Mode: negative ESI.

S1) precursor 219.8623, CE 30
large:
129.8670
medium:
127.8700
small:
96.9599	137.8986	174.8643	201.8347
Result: Likely inorganic or metal-containing ion. (p = 0.80). Retention time: 7.6 min.

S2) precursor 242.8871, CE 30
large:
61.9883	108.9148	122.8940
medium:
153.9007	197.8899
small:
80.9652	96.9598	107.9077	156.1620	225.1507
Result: Likely inorganic or metal-containing ion. (p = 0.80). Retention time: 7.6 min.

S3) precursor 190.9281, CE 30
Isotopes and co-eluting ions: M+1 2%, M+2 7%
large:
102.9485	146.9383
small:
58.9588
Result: Likely inorganic or metal-containing ion. (p = 0.80). Retention time: 7.6 min.

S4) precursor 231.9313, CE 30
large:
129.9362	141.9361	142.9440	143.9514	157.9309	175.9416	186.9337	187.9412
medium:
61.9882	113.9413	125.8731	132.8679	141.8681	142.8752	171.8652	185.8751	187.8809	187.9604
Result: Likely inorganic or metal-containing ion. (p = 0.80). Retention time: 7.6 min.

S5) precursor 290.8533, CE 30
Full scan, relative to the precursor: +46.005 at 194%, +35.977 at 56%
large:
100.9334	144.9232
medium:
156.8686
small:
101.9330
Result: Likely inorganic or metal-containing ion. (p = 0.80). Retention time: 7.6 min.

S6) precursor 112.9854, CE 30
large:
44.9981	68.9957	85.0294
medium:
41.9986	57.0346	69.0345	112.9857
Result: Ion formula C2F3O2-; adduct and structure open. Some main peaks are unassigned, so the spectrum may be mixed. Retention time: 7.6 min.

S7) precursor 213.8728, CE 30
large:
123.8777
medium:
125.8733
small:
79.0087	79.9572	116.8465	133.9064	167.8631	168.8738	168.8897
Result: Likely inorganic or metal-containing ion. (p = 0.80). Retention time: 7.6 min.

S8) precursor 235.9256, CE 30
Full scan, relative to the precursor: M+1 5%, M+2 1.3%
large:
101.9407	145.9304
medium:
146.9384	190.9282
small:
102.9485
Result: Likely inorganic or metal-containing ion. (p = 0.80). Retention time: 7.6 min.

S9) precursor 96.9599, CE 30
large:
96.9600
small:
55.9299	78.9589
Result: Tentative composition HO4S-. May be an in-source fragment. Retention time: 7.6 min.

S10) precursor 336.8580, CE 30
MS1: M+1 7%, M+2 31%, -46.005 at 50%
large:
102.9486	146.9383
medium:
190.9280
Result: Likely inorganic or metal-containing ion. (p = 0.80). Retention time: 7.6 min.

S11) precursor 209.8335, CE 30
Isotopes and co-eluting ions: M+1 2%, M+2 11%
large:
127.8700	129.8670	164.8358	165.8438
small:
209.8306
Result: Likely inorganic or metal-containing ion. (p = 0.80). Retention time: 7.6 min.

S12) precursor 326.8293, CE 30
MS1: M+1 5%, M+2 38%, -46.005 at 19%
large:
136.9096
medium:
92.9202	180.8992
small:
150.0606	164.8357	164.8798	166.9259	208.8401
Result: Likely inorganic or metal-containing ion. (p = 0.80). Retention time: 7.6 min.

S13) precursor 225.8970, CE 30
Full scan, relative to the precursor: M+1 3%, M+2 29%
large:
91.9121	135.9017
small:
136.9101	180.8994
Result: Likely inorganic or metal-containing ion. (p = 0.80). Retention time: 7.6 min.

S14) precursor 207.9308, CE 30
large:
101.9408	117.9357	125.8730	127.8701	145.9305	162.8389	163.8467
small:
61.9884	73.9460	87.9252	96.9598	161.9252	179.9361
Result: Likely inorganic or metal-containing ion. (p = 0.80) The spectrum may be mixed. Retention time: 7.6 min.

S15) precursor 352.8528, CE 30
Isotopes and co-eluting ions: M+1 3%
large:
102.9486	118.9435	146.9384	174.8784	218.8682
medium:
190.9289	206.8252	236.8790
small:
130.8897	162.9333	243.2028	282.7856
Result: Likely inorganic or metal-containing ion. (p = 0.80). Retention time: 7.6 min.

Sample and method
Source: Mus musculus
MS platform: Thermo Orbitrap Exploris 120
Study design: Young mice were gavaged with sodium fluoride at low or high dose or with saline for 8 weeks to test how fluoride affects the intestinal barrier and gut microbiota. Ileal contents were profiled by untargeted metabolomics to link metabolite changes to barrier and cytoskeleton effects.
Extract: 80% methanol-water
Time: 8 weeks
Dose: 0 mg/kg
Material: ileal contents
Strain: C57BL/6J
Treatment: saline control (gavage)
Data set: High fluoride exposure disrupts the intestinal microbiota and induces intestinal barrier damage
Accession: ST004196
